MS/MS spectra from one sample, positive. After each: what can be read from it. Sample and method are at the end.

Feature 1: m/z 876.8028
vs (above 60% of base peak) at m/z 577.5419.
s (25-60%) at m/z 603.5383 [C39H71O4+].
m (5-25%) at m/z 859.7974 [C55H105NO5+•].
w (below 5%) at m/z 575.6296,605.5345,579.5004.
What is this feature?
Tentative composition C55H106NO6+. Eluted at 28.0 min.

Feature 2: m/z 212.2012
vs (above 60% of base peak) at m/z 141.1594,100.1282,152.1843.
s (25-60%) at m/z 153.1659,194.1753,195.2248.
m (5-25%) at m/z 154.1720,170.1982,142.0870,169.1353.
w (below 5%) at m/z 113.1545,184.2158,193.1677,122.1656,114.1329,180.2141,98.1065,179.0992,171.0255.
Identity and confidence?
Tentative composition C13H26NO+. Much of the strong signal is not assigned to this ion. Eluted at 29.4 min.

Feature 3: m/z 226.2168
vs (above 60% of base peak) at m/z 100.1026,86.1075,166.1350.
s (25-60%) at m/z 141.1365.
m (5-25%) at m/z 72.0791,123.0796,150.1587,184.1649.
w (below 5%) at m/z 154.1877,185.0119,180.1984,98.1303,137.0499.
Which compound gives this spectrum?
Tentative composition C14H28NO+. This scan alone may not settle the call. Eluted at 27.9 min.

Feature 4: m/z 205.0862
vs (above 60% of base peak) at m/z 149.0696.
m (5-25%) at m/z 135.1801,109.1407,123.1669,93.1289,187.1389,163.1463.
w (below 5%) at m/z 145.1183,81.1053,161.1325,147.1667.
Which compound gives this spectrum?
The ion is C12H13O3+. This scan alone may not settle the call. Much of the strong signal is not assigned to this ion. Eluted at 28.4 min.

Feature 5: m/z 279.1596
vs (above 60% of base peak) at m/z 149.0238 [C8H5O3+].
w (below 5%) at m/z 279.1558.
Annotation?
Ion C16H23O4+, likely [M+H]+ of C16H22O4; structure open. Likely class: Benzene and substituted derivatives. Eluted at 29.3 min.
Structure candidates for C16H22O4 [M+H]+, most likely first: 0.30 Dibutyl phthalate, CCCCOC(=O)c1ccccc1C(=O)OCCCC; 0.07 Diisobutyl phthalate, CC(C)COC(=O)c1ccccc1C(=O)OCC(C)C; 0.06 Octyl hydrogen phthalate, CCCCCCCCOC(=O)c1ccccc1C(=O)O; 0.57 something else

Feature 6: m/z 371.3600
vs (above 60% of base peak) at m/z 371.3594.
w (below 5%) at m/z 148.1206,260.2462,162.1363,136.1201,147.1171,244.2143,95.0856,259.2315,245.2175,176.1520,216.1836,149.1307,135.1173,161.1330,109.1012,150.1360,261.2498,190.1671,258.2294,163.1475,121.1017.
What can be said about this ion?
Small ions: 161.1330 C12H17+, 147.1171 C11H15+, 135.1173 C10H15+, 121.1017 C9H13+, 109.1012 C8H13+, 95.0856 C7H11+. Eluted at 28.4 min.

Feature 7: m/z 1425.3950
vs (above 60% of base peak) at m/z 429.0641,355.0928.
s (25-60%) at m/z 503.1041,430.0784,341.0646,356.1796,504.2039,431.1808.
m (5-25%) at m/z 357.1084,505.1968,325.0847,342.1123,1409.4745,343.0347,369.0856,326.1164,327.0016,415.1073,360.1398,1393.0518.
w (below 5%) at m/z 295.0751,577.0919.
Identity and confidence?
Likely siloxane background ion. This scan alone may not settle the call. Eluted at 26.7 min.

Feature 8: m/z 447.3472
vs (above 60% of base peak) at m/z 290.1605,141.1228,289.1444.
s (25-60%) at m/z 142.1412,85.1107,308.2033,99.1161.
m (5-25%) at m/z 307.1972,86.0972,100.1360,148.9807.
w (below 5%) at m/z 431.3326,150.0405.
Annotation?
Tentative composition C28H47O4+. This scan alone may not settle the call. Much of the strong signal is not assigned to this ion. Eluted at 27.7 min.

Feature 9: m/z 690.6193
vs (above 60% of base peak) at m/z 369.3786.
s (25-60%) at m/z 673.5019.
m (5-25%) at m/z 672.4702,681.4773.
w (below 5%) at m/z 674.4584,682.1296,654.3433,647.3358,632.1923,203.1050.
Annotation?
Tentative composition C47H80NO2+. This scan alone may not settle the call. Much of the strong signal is not assigned to this ion. Eluted at 28.1 min.

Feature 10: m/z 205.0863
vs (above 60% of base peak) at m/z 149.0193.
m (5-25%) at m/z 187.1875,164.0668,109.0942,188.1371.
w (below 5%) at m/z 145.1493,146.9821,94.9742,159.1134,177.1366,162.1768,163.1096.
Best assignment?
The ion is C12H13O3+. This scan alone may not settle the call. Much of the strong signal is not assigned to this ion. Eluted at 28.7 min.

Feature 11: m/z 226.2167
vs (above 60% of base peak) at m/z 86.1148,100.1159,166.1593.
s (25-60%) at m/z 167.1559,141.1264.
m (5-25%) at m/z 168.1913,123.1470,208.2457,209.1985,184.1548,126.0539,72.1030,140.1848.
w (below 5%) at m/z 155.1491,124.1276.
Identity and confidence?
Tentative composition C14H28NO+. This scan alone may not settle the call. Eluted at 29.0 min.

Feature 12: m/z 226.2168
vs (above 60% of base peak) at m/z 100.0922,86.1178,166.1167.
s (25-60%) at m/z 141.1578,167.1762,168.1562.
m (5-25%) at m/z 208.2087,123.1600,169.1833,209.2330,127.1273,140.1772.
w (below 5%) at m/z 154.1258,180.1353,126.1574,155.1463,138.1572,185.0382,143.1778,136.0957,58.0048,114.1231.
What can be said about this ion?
Tentative composition C14H28NO+. This scan alone may not settle the call. Much of the strong signal is not assigned to this ion. Eluted at 27.4 min.

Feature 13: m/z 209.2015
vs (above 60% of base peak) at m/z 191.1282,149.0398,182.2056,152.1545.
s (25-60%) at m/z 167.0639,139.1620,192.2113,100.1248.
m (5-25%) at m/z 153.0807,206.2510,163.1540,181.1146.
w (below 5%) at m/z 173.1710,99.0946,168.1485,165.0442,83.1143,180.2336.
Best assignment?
Tentative composition C13H25N2+. This scan alone may not settle the call. Eluted at 26.7 min.

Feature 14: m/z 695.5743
vs (above 60% of base peak) at m/z 327.2305 [C20H32NaO2+].
s (25-60%) at m/z 695.5761 [C47H76NaO2+ precursor].
m (5-25%) at m/z 328.2340,369.3528 [C27H45+],147.1174 [C11H15+],161.1330 [C12H17+].
w (below 5%) at m/z 135.1173,175.1486,109.1014,149.1329,95.0856,370.3564.
What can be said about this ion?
Probably CE 20:4, C47H76O2, as [M+Na]+. Eluted at 28.0 min.

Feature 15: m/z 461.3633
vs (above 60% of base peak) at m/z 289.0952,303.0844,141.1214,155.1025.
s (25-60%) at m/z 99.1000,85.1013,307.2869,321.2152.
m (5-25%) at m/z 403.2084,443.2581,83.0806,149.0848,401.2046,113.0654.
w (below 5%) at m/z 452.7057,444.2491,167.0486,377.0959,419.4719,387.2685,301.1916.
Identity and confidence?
Tentative composition C29H49O4+. Another ion of the same compound would help confirm this. Much of the strong signal is not assigned to this ion. Eluted at 28.7 min.

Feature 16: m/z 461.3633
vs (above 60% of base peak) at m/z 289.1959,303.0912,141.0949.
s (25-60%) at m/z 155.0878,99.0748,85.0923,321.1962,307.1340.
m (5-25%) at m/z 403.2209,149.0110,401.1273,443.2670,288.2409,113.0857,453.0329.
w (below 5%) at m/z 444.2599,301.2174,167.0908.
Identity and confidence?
Tentative composition C29H49O4+. Another ion of the same compound would help confirm this. Much of the strong signal is not assigned to this ion. Eluted at 29.5 min.

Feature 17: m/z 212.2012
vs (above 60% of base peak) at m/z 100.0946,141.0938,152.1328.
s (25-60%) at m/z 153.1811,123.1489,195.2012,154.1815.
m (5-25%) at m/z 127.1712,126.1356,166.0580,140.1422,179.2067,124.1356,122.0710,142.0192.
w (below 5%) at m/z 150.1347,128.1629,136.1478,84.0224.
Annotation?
Tentative composition C13H26NO+. Much of the strong signal is not assigned to this ion. Eluted at 28.6 min.

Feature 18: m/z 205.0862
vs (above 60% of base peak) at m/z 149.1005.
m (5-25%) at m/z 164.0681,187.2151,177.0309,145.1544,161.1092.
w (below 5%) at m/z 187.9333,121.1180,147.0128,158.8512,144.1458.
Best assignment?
Tentative composition C12H13O3+. This scan alone may not settle the call. Much of the strong signal is not assigned to this ion. Eluted at 29.2 min.

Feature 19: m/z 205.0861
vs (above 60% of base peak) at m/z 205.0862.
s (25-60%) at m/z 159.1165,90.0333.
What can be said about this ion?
Tentative composition C12H13O3+. This scan alone may not settle the call. Eluted at 27.5 min.

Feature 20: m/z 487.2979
vs (above 60% of base peak) at m/z 375.1730 [C21H28O4P+].
m (5-25%) at m/z 319.1101 [C17H20O4P+],431.2355 [C25H36O4P+].
Annotation?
[M+H]+ of C29H43O4P; best candidate, uncertain: CC(C)(C)c1cc2c(c(C(C)(C)C)c1)OP(=O)(O)Oc1c(cc(C(C)(C)C)cc1C(C)(C)C)C2. Eluted at 27.1 min.
Structure candidates for C29H43O4P [M+H]+, most likely first: 0.54 CC(C)(C)c1cc2c(c(C(C)(C)C)c1)OP(=O)(O)Oc1c(cc(C(C)(C)C)cc1C(C)(C)C)C2; 0.04 CC(C)(C)c1ccc2c(C(C)(C)C)c1Cc1c(C(C)(C)C)ccc(c1C(C)(C)C)OP(=O)(O)O2; 0.04 COP1(=O)Oc2c(cc(C(C)(C)C)cc2C(C)(C)C)-c2cc(C(C)(C)C)cc(C(C)(C)C)c2O1; 0.04 CC(C)(C)c1cc2c(c(C(C)(C)C)c1)Cc1c(cc(C(C)(C)C)cc1C(C)(C)C)OP(=O)(O)O2; 0.34 something else

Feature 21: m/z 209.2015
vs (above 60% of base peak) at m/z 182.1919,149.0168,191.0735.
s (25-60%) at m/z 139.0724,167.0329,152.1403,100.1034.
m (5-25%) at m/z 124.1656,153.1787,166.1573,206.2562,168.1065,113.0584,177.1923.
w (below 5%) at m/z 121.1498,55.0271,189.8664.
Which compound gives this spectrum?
The ion is C13H25N2+. This scan alone may not settle the call. Eluted at 29.6 min.

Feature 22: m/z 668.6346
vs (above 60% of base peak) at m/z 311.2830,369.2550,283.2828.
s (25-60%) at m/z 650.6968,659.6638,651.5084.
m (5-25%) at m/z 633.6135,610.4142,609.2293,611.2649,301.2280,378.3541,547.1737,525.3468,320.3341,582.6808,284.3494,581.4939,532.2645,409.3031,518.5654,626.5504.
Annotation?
Tentative composition C45H82NO2+. Eluted at 29.1 min.

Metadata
Organism: Homo sapiens
Instrument: LTQ Velos ETD
Run details: material: cerebrospinal fluid; clinical group: reference population, no known metabolic disease; method: LC-MS/MS lipidomics, positive mode
Dataset: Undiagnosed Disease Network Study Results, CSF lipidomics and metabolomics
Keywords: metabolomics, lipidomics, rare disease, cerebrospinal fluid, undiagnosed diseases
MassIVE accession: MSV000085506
